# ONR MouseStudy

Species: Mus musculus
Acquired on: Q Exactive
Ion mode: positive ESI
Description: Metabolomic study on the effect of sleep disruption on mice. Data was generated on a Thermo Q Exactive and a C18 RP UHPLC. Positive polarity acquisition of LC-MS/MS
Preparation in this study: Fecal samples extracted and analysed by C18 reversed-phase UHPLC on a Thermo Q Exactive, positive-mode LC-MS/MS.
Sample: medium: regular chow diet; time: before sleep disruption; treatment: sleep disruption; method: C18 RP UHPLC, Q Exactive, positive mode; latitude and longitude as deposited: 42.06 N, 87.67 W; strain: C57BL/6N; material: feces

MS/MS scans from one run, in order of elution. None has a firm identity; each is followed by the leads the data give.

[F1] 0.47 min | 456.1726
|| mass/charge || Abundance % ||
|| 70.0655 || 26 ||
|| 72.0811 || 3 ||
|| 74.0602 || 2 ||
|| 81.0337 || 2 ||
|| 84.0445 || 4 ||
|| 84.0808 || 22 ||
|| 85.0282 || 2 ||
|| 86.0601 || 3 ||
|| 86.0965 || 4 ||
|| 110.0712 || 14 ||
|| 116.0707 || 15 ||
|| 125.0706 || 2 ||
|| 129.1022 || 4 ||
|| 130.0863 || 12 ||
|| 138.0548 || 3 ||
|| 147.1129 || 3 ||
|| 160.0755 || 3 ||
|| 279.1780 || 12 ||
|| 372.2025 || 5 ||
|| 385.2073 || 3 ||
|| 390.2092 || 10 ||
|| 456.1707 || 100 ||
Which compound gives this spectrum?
Ion C17H31N5NaO4S2+, likely [M+Na]+ of C17H31N5O4S2; structure open. Another ion of the same compound would help confirm this. (p = 0.80).
Annotated peaks: m/z 70.0655 C4H8N+; m/z 72.0811 C4H10N+; m/z 74.0602 C3H8NO+; m/z 81.0337 C5H5O+; m/z 84.0445 C4H6NO+; m/z 84.0808 C5H10N+; m/z 85.0282 C4H5O2+; m/z 86.0601 C4H8NO+; m/z 86.0965 C5H12N+; m/z 110.0712 C5H8N3+; m/z 116.0707 C5H10NO2+; m/z 125.0706 C6H9N2O+; m/z 129.1022 C6H13N2O+; m/z 130.0863 C6H12NO2+; m/z 138.0548 C7H8NO2+; m/z 147.1129 C6H15N2O2+; m/z 160.0755 C10H10NO+; m/z 279.1780 C12H24N4NaO2+; m/z 390.2092 C17H29N5NaO4+ (loss of H2S2); m/z 456.1707 C17H31N5NaO4S2+ (precursor)

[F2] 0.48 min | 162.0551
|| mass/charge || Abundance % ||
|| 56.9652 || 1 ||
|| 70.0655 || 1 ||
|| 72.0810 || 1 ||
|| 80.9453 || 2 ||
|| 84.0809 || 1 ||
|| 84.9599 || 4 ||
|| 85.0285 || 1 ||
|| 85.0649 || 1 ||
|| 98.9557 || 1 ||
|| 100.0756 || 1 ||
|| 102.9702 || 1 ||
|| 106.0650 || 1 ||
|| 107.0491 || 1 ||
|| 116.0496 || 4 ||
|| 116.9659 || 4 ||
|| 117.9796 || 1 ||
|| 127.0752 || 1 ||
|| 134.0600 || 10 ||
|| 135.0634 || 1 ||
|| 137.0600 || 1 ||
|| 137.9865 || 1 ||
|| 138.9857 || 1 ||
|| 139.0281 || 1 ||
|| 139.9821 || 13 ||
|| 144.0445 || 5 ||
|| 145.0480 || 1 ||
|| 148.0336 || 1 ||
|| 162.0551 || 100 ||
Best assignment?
Ion C9H8NO2+, likely [M+H]+ of C9H7NO2; structure open.

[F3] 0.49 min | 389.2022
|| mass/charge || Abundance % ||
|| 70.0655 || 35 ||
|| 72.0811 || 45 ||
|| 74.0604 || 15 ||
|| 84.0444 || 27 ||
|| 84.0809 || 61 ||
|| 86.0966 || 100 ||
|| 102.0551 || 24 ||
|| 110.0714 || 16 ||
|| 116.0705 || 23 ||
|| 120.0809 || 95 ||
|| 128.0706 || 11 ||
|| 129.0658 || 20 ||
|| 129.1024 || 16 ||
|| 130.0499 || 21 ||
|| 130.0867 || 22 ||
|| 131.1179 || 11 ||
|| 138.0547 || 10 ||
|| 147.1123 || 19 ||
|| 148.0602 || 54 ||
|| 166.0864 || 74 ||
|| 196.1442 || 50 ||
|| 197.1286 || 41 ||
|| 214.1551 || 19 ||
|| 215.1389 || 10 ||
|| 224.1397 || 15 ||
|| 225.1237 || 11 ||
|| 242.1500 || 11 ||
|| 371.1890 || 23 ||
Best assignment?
Tentatively Leu-Glu-Gln, CC(C)CC(N)C(=O)NC(CCC(=O)O)C(=O)NC(CCC(N)=O)C(=O)O or a related isomer (C16H28N4O7, [M+H]+). Class: Polypeptides. (p = 0.51).
Annotated peaks: m/z 70.0655 C4H8N+; m/z 72.0811 C4H10N+; m/z 74.0604 C3H8NO+; m/z 84.0444 C4H6NO+; m/z 84.0809 C5H10N+; m/z 86.0966 C5H12N+; m/z 102.0551 C4H8NO2+; m/z 110.0714 C5H8N3+; m/z 116.0705 C5H10NO2+; m/z 120.0809 C8H10N+; m/z 128.0706 C6H10NO2+; m/z 129.0658 C5H9N2O2+; m/z 129.1024 C6H13N2O+; m/z 130.0499 C5H8NO3+; m/z 130.0867 C6H12NO2+; m/z 131.1179 C6H15N2O+; m/z 138.0547 C7H8NO2+; m/z 147.1123 C6H15N2O2+; m/z 148.0602 C5H10NO4+; m/z 166.0864 C9H12NO2+; m/z 196.1442 C10H18N3O+; m/z 197.1286 C10H17N2O2+; m/z 214.1551 C10H20N3O2+; m/z 215.1389 C10H19N2O3+; m/z 224.1397 C11H18N3O2+; m/z 225.1237 C11H17N2O3+; m/z 242.1500 C11H20N3O3+

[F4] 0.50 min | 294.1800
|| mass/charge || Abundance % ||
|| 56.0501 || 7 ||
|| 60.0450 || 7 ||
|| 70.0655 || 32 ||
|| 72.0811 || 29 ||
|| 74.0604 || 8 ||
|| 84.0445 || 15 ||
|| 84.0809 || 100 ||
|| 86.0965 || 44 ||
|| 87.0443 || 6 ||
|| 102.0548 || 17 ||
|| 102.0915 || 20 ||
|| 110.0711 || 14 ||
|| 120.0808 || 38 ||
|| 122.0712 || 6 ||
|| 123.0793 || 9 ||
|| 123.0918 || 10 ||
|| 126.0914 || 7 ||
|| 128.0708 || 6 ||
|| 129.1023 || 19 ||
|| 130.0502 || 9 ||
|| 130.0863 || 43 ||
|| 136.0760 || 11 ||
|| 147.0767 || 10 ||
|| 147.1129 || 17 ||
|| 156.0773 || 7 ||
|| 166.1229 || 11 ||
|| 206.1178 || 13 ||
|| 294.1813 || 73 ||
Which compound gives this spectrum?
Ion C15H24N3O3+, likely [M+H]+ of C15H23N3O3; structure open. Class: Carboxylic acids and derivatives. This scan alone may not settle the call. (p = 0.80).
Structure candidates for C15H23N3O3 [M+H]+, most likely first: Lysylphenylalanine, NCCCCC(N)C(=O)NC(Cc1ccccc1)C(=O)O 0.34; phenylalanyllysine, NCCCCC(NC(=O)C(N)Cc1ccccc1)C(=O)O 0.08; something else 0.58
Annotated peaks: m/z 56.0501 C3H6N+; m/z 60.0450 C2H6NO+; m/z 70.0655 C4H8N+; m/z 72.0811 C4H10N+; m/z 74.0604 C3H8NO+; m/z 84.0445 C4H6NO+; m/z 84.0809 C5H10N+; m/z 86.0965 C5H12N+; m/z 87.0443 C4H7O2+; m/z 102.0548 C4H8NO2+; m/z 102.0915 C5H12NO+; m/z 110.0711 C5H8N3+; m/z 120.0808 C8H10N+; m/z 122.0712 C6H8N3+; m/z 123.0918 C7H11N2+; m/z 126.0914 C7H12NO+; m/z 128.0708 C6H10NO2+; m/z 129.1023 C6H13N2O+; m/z 130.0502 C5H8NO3+; m/z 130.0863 C6H12NO2+; m/z 136.0760 C8H10NO+; m/z 147.0767 C5H11N2O3+; m/z 147.1129 C6H15N2O2+; m/z 156.0773 C6H10N3O2+; m/z 166.1229 C10H16NO+; m/z 206.1178 C12H16NO2+ (loss of C3H8N2O); m/z 294.1813 C15H24N3O3+ (precursor)

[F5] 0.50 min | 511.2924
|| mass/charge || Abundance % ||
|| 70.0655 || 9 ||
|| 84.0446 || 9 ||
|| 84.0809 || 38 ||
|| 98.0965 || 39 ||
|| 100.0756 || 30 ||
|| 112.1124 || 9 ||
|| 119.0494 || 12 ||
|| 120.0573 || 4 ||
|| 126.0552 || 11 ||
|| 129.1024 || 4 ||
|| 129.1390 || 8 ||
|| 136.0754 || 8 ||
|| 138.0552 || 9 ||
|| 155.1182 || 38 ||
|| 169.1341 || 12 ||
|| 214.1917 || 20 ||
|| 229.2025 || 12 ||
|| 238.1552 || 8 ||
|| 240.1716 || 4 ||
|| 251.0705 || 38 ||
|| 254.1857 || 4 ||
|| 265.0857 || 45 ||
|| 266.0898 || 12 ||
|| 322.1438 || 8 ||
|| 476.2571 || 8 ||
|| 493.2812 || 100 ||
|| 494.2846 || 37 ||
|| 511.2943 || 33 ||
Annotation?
Ion C28H39N4O5+, likely [M+H]+ of C28H38N4O5; structure open. (p = 0.89).
Annotated peaks: m/z 70.0655 C4H8N+; m/z 84.0446 C4H6NO+; m/z 84.0809 C5H10N+; m/z 98.0965 C6H12N+; m/z 100.0756 C5H10NO+; m/z 112.1124 C7H14N+; m/z 119.0494 C8H7O+; m/z 126.0552 C6H8NO2+; m/z 129.1024 C6H13N2O+; m/z 129.1390 C7H17N2+; m/z 136.0754 C8H10NO+; m/z 138.0552 C7H8NO2+; m/z 155.1182 C8H15N2O+; m/z 169.1341 C9H17N2O+; m/z 214.1917 C11H24N3O+; m/z 229.2025 C11H25N4O+; m/z 238.1552 C12H20N3O2+; m/z 251.0705 C16H11O3+; m/z 254.1857 C13H24N3O2+; m/z 265.0857 C17H13O3+; m/z 322.1438 C20H20NO3+; m/z 476.2571 C28H34N3O4+ (loss of H2O + NH3); m/z 493.2812 C28H37N4O4+ (loss of H2O); m/z 511.2943 C28H39N4O5+ (precursor)

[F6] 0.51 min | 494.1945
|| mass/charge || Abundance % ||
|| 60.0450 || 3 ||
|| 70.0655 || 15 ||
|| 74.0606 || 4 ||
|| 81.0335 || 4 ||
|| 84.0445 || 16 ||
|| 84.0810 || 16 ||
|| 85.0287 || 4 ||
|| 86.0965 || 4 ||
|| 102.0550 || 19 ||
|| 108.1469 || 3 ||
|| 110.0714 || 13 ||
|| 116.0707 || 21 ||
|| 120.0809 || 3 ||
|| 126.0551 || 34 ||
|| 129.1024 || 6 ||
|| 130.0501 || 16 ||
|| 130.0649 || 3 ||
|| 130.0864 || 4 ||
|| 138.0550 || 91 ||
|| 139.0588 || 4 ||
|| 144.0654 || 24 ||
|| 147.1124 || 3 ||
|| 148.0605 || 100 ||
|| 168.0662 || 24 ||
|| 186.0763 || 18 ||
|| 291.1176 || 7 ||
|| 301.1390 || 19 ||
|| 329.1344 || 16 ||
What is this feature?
Best ion formula, uncertain: C19H32N3O12+. This scan alone may not settle the call. (p = 0.65).
Structure candidates for C19H31N3O12 [M+H]+, most likely first: CC(=O)NC1C(O)OC(CO)C(O)C1OC(C)C(=O)NC(C)C(=O)NC(CCC(=O)O)C(=O)O 0.15; something else 0.85
Annotated peaks: m/z 70.0655 C4H8N+; m/z 74.0606 C3H8NO+; m/z 84.0445 C4H6NO+; m/z 84.0810 C5H10N+; m/z 102.0550 C4H8NO2+; m/z 110.0714 C5H8N3+; m/z 116.0707 C5H10NO2+; m/z 126.0551 C6H8NO2+; m/z 129.1024 C6H13N2O+; m/z 130.0501 C5H8NO3+; m/z 138.0550 C7H8NO2+; m/z 144.0654 C6H10NO3+; m/z 148.0605 C5H10NO4+; m/z 168.0662 C8H10NO3+; m/z 186.0763 C8H12NO4+; m/z 291.1176 C11H19N2O7+; m/z 301.1390 C13H21N2O6+; m/z 329.1344 C14H21N2O7+

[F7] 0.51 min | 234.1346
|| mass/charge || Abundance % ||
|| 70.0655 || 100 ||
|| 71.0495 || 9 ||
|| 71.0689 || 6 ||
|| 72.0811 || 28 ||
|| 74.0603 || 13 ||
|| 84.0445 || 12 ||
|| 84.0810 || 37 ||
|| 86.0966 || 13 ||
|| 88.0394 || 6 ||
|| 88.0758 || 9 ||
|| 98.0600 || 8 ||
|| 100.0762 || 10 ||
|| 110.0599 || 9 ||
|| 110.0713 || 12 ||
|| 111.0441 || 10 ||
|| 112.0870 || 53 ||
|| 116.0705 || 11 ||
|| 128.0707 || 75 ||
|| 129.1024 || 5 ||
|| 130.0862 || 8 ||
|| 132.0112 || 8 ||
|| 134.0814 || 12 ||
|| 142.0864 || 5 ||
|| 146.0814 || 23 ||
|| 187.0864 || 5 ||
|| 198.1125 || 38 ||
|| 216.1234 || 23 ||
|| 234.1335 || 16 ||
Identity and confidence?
Ion C10H20NO5+, likely [M+H]+ of C10H19NO5; structure open. This scan alone may not settle the call. (p = 0.80).
Annotated peaks: m/z 70.0655 C4H8N+; m/z 71.0495 C4H7O+; m/z 72.0811 C4H10N+; m/z 74.0603 C3H8NO+; m/z 84.0445 C4H6NO+; m/z 84.0810 C5H10N+; m/z 86.0966 C5H12N+; m/z 88.0394 C3H6NO2+; m/z 88.0758 C4H10NO+; m/z 98.0600 C5H8NO+; m/z 100.0762 C5H10NO+; m/z 110.0599 C6H8NO+; m/z 111.0441 C6H7O2+; m/z 116.0705 C5H10NO2+; m/z 128.0707 C6H10NO2+; m/z 130.0862 C6H12NO2+; m/z 134.0814 C5H12NO3+; m/z 142.0864 C7H12NO2+ (loss of C3H8O3); m/z 146.0814 C6H12NO3+ (loss of C4H8O2); m/z 198.1125 C10H16NO3+ (loss of 2 H2O); m/z 216.1234 C10H18NO4+ (loss of H2O); m/z 234.1335 C10H20NO5+ (precursor)

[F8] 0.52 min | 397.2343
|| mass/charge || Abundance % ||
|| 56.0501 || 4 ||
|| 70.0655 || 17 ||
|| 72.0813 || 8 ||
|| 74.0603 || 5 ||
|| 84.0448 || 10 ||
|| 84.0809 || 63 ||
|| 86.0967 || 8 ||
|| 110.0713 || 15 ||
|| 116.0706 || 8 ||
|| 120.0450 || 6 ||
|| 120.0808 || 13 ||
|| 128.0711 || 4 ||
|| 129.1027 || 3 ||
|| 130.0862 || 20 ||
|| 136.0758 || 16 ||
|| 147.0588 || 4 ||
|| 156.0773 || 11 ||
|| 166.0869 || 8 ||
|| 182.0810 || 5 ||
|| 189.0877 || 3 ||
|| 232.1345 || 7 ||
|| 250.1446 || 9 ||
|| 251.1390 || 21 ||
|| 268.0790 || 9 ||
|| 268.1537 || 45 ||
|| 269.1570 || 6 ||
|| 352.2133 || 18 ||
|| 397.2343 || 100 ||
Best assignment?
Mass differences fit CH3NO to 352.2133. Small ions: 120.0808 C8H10N+, 116.0706 C5H10NO2+, 86.0967 C5H12N+, 84.0809 C5H10N+, 84.0448 C4H6NO+, 74.0603 C3H8NO+, 72.0813 C4H10N+, 70.0655 C4H8N+, 56.0501 C3H6N+. Tentative formulas, best first: C20H33N2O6+ 0.12.

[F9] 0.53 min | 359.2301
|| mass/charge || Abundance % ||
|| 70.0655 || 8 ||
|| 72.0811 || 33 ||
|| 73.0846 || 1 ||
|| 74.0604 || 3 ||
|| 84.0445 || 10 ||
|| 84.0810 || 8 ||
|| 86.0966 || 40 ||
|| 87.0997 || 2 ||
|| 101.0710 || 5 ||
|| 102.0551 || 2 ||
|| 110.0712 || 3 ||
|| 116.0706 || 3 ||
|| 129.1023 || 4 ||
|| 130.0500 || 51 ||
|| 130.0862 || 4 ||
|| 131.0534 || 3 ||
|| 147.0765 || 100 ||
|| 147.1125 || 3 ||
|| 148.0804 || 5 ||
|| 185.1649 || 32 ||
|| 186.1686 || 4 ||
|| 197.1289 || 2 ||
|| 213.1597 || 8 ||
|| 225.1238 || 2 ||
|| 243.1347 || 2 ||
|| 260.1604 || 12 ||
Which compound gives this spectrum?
Ion C16H31N4O5+, likely [M+H]+ of C16H30N4O5; structure open. Class: Polypeptides. (p = 0.99).
Structure candidates for C16H30N4O5 [M+H]+, most likely first: Val-Leu-Gln, CC(C)CC(NC(=O)C(N)C(C)C)C(=O)NC(CCC(N)=O)C(=O)O 0.21; Val-Ile-Gln, CCC(C)C(NC(=O)C(N)C(C)C)C(=O)NC(CCC(N)=O)C(=O)O 0.12; something else 0.67
Annotated peaks: m/z 70.0655 C4H8N+; m/z 72.0811 C4H10N+; m/z 84.0445 C4H6NO+; m/z 84.0810 C5H10N+; m/z 86.0966 C5H12N+; m/z 101.0710 C4H9N2O+; m/z 130.0500 C5H8NO3+; m/z 130.0862 C6H12NO2+; m/z 147.0765 C5H11N2O3+; m/z 185.1649 C10H21N2O+; m/z 213.1597 C11H21N2O2+; m/z 260.1604 C11H22N3O4+ (loss of C5H9NO)

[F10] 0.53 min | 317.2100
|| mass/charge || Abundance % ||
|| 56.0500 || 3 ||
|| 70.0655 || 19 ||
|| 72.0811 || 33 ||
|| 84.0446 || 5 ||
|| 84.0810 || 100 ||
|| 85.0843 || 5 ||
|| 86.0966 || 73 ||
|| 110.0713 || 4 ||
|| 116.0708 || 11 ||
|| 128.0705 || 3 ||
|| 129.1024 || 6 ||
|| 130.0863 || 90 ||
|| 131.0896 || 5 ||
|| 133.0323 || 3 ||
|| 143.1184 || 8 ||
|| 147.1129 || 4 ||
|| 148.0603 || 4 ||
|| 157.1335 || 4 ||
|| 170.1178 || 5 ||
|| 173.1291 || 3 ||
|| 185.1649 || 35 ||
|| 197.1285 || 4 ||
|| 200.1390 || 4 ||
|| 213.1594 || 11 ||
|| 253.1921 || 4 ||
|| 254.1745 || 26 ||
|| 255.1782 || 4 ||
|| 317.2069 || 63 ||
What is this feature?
Ion C15H29N2O5+, likely [M+H]+ of C15H28N2O5; structure open. (p = 0.76).
Structure candidates for C15H28N2O5 [M+H]+, most likely first: 9-[[(5S)-5-amino-5-carboxypentyl]amino]-9-oxononanoic acid, NC(CCCCNC(=O)CCCCCCCC(=O)O)C(=O)O 0.07; 9-[[(1S)-5-amino-1-carboxypentyl]amino]-9-oxononanoic acid, NCCCCC(NC(=O)CCCCCCCC(=O)O)C(=O)O (in silico) 0.05; something else 0.88
Annotated peaks: m/z 70.0655 C4H8N+; m/z 72.0811 C4H10N+; m/z 84.0446 C4H6NO+; m/z 84.0810 C5H10N+; m/z 86.0966 C5H12N+; m/z 116.0708 C5H10NO2+; m/z 129.1024 C6H13N2O+; m/z 130.0863 C6H12NO2+; m/z 143.1184 C7H15N2O+; m/z 148.0603 C5H10NO4+; m/z 157.1335 C8H17N2O+; m/z 170.1178 C9H16NO2+; m/z 185.1649 C10H21N2O+; m/z 213.1594 C11H21N2O2+; m/z 254.1745 C14H24NO3+ (loss of CH5NO2); m/z 317.2069 C15H29N2O5+ (precursor)

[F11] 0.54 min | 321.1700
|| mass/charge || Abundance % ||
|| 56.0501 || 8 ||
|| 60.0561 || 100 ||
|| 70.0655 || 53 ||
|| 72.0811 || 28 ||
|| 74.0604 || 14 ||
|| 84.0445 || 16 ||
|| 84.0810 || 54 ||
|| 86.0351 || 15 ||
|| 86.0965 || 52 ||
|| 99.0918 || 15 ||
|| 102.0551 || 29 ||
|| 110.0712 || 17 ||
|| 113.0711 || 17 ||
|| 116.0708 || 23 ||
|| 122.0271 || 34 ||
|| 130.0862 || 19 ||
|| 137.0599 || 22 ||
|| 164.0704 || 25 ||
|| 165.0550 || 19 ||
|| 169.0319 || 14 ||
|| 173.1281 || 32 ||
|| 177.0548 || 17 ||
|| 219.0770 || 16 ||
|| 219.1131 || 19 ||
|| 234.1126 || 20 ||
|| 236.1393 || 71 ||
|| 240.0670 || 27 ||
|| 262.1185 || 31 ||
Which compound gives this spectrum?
Small ions: 116.0708 C5H10NO2+, 113.0711 C5H9N2O+, 102.0551 C4H8NO2+, 99.0918 C5H11N2+, 86.0965 C5H12N+, 84.0810 C5H10N+, 84.0445 C4H6NO+, 74.0604 C3H8NO+, 72.0811 C4H10N+, 70.0655 C4H8N+, 56.0501 C3H6N+.

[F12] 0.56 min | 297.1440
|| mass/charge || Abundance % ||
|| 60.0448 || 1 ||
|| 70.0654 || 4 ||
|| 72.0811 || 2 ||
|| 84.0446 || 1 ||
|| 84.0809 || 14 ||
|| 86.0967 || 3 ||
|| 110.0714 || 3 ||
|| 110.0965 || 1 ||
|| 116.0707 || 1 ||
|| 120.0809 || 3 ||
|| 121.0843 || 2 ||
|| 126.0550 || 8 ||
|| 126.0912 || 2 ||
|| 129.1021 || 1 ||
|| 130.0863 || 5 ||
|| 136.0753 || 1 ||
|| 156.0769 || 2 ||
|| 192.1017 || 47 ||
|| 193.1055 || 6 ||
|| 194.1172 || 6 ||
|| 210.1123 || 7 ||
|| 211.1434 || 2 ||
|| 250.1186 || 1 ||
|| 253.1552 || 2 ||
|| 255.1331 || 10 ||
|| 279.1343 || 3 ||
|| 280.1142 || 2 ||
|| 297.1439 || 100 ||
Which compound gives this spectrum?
Ion C14H21N2O5+, likely [M+H]+ of C14H20N2O5; structure open. Class: Carboxylic acids and derivatives. This scan alone may not settle the call. (p = 0.92).
Structure candidates for C14H20N2O5 [M+H]+, most likely first: CC(=O)NC(CCCCn1cc(O)c(=O)cc1C)C(=O)O (in silico) 0.07; CC(=O)NC(CCCCn1ccc(=O)c(O)c1C)C(=O)O (in silico) 0.05; CC(=O)NC(CCCCNCC(=O)c1ccco1)C(=O)O (in silico) 0.04; something else 0.84
Annotated peaks: m/z 70.0654 C4H8N+; m/z 72.0811 C4H10N+; m/z 84.0809 C5H10N+; m/z 86.0967 C5H12N+; m/z 120.0809 C8H10N+; m/z 126.0550 C6H8NO2+; m/z 130.0863 C6H12NO2+; m/z 192.1017 C11H14NO2+; m/z 194.1172 C11H16NO2+; m/z 210.1123 C11H16NO3+ (loss of C3H5NO2); m/z 253.1552 C13H21N2O3+ (loss of CO2); m/z 255.1331 C12H19N2O4+ (loss of C2H2O); m/z 279.1343 C14H19N2O4+ (loss of H2O); m/z 297.1439 C14H21N2O5+ (precursor)

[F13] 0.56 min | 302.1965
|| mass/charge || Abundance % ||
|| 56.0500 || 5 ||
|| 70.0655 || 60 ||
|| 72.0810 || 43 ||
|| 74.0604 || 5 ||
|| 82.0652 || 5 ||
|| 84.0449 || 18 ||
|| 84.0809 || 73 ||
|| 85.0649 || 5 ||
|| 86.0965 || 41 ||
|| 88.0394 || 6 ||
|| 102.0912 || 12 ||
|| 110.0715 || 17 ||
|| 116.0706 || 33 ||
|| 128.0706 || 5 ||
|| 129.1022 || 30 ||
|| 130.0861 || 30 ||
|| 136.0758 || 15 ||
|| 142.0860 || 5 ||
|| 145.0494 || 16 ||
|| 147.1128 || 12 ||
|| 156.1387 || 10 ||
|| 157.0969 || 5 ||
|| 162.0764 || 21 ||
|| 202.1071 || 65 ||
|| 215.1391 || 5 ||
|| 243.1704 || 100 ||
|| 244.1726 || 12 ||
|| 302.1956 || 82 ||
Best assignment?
The ion is C15H28NO5+. This scan alone may not settle the call. (p = 0.92).
Annotated peaks: m/z 56.0500 C3H6N+; m/z 70.0655 C4H8N+; m/z 72.0810 C4H10N+; m/z 74.0604 C3H8NO+; m/z 82.0652 C5H8N+; m/z 84.0449 C4H6NO+; m/z 84.0809 C5H10N+; m/z 85.0649 C5H9O+; m/z 86.0965 C5H12N+; m/z 88.0394 C3H6NO2+; m/z 102.0912 C5H12NO+; m/z 116.0706 C5H10NO2+; m/z 128.0706 C6H10NO2+; m/z 130.0861 C6H12NO2+; m/z 136.0758 C8H10NO+; m/z 142.0860 C7H12NO2+; m/z 145.0494 C6H9O4+; m/z 156.1387 C9H18NO+; m/z 162.0764 C6H12NO4+; m/z 202.1071 C9H16NO4+; m/z 302.1956 C15H28NO5+ (precursor)

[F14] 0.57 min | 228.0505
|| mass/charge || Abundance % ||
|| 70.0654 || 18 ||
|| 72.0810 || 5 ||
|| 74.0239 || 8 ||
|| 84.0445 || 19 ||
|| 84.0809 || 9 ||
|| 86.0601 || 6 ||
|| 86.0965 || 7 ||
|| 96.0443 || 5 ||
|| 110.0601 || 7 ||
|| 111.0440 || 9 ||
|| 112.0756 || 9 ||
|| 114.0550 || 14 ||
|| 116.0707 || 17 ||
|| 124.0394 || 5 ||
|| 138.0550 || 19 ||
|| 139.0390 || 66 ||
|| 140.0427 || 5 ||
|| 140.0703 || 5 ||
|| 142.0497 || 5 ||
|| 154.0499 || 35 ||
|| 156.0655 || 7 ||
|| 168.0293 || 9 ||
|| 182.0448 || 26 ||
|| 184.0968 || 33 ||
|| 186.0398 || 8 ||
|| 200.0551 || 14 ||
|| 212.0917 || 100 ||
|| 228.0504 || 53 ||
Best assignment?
Ion C9H10NO6+, likely [M+H]+ of C9H9NO6; structure open. (p = 0.77).
Annotated peaks: m/z 74.0239 C2H4NO2+; m/z 84.0445 C4H6NO+; m/z 96.0443 C5H6NO+; m/z 110.0601 C6H8NO+; m/z 111.0440 C6H7O2+; m/z 112.0756 C6H10NO+; m/z 114.0550 C5H8NO2+; m/z 124.0394 C6H6NO2+; m/z 138.0550 C7H8NO2+ (loss of C2H2O4); m/z 139.0390 C7H7O3+ (loss of C2H3NO3); m/z 140.0703 C7H10NO2+ (loss of C2O4); m/z 142.0497 C6H8NO3+ (loss of C3H2O3); m/z 154.0499 C7H8NO3+ (loss of C2H2O3); m/z 156.0655 C7H10NO3+ (loss of C2O3); m/z 168.0293 C7H6NO4+ (loss of C2H4O2); m/z 182.0448 C8H8NO4+ (loss of CH2O2); m/z 186.0398 C7H8NO5+ (loss of C2H2O); m/z 200.0551 C8H10NO5+ (loss of CO); m/z 228.0504 C9H10NO6+ (precursor)

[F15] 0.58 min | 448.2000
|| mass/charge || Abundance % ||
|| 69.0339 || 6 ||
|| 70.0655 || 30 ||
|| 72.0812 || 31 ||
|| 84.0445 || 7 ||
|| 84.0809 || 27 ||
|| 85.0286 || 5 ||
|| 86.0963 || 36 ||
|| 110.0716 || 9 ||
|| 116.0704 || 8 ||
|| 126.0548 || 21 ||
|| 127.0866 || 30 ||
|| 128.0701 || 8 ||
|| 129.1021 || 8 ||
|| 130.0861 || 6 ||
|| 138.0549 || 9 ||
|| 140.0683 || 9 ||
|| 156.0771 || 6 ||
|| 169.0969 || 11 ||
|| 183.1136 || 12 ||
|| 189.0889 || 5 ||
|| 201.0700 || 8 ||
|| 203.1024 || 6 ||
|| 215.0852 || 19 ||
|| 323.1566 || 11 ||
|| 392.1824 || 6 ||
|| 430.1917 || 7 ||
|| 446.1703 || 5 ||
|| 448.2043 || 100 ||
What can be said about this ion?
Mass differences fit H2O to 430.1917. Small ions: 116.0704 C5H10NO2+, 86.0963 C5H12N+, 85.0286 C4H5O2+, 84.0809 C5H10N+, 84.0445 C4H6NO+, 72.0812 C4H10N+, 70.0655 C4H8N+.

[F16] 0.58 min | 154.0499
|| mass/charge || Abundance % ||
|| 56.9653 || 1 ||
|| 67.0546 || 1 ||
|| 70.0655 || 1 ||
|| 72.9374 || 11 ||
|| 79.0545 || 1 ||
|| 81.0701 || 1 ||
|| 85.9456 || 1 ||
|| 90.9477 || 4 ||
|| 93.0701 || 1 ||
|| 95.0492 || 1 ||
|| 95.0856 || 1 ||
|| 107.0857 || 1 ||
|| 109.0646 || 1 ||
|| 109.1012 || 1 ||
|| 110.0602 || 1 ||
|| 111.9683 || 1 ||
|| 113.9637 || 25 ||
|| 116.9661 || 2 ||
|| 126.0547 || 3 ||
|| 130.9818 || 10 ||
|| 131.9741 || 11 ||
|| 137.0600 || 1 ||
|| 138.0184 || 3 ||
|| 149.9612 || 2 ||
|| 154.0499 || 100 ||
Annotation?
Reads as inorganic or metal-containing ion. (p = 0.80)

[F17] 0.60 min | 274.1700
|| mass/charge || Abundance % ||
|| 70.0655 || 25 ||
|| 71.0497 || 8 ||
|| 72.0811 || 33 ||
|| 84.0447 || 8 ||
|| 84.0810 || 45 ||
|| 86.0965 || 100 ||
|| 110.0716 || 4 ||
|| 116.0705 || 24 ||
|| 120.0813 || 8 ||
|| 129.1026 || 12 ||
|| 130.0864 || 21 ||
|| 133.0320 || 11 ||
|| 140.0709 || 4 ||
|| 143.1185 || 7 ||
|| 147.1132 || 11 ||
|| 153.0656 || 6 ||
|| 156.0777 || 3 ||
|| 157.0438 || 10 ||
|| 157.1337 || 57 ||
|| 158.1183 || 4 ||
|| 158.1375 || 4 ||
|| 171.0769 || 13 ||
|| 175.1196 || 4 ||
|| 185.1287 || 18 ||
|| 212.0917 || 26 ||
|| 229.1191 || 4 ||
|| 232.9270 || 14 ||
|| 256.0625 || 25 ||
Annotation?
Small ions: 86.0965 C5H12N+, 84.0810 C5H10N+, 84.0447 C4H6NO+, 72.0811 C4H10N+, 70.0655 C4H8N+.

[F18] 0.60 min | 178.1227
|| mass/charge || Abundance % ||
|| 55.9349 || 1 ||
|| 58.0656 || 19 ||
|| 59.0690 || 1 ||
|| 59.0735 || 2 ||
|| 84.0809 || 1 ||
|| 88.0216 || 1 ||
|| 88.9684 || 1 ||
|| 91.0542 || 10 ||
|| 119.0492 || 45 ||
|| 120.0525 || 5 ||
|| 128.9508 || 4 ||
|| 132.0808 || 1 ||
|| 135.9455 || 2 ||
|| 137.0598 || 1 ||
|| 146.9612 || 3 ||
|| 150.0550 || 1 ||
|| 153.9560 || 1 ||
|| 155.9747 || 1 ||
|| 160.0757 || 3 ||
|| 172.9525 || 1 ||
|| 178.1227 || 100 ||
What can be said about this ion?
The ion is C11H16NO+. This scan alone may not settle the call. (p = 0.98).
Structure candidates for C11H16NO [M]+, most likely first: (2-formylphenyl)methyl-trimethylazanium, C[N+](C)(C)Cc1ccccc1C=O 0.34; (3-formylphenyl)methyl-trimethylazanium, C[N+](C)(C)Cc1cccc(C=O)c1 0.17; trimethyl(phenacyl)azanium, C[N+](C)(C)CC(=O)c1ccccc1 0.07; (4-formylphenyl)methyl-trimethylazanium, C[N+](C)(C)Cc1ccc(C=O)cc1 0.05; something else 0.37
Annotated peaks: m/z 58.0656 C3H8N+; m/z 91.0542 C7H7+ (loss of C4H9NO); m/z 119.0492 C8H7O+ (loss of C3H9N); m/z 178.1227 C11H16NO+ (precursor)

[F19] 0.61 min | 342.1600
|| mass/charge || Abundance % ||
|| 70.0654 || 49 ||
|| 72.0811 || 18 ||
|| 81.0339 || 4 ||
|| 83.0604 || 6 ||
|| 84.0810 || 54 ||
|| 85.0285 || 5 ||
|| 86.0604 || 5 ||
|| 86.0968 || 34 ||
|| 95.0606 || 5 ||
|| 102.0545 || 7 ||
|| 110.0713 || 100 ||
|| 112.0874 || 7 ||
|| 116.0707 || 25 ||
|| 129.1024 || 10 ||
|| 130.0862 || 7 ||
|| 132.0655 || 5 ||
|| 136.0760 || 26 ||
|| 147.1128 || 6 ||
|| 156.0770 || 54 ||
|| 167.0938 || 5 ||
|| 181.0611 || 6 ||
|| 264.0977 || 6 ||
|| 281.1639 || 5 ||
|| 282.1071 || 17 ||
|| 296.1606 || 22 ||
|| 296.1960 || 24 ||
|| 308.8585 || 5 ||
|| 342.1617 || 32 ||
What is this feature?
Small ions: 132.0655 C5H10NO3+, 116.0707 C5H10NO2+, 102.0545 C4H8NO2+, 95.0606 C5H7N2+, 86.0968 C5H12N+, 84.0810 C5H10N+, 83.0604 C4H7N2+, 72.0811 C4H10N+, 70.0654 C4H8N+.
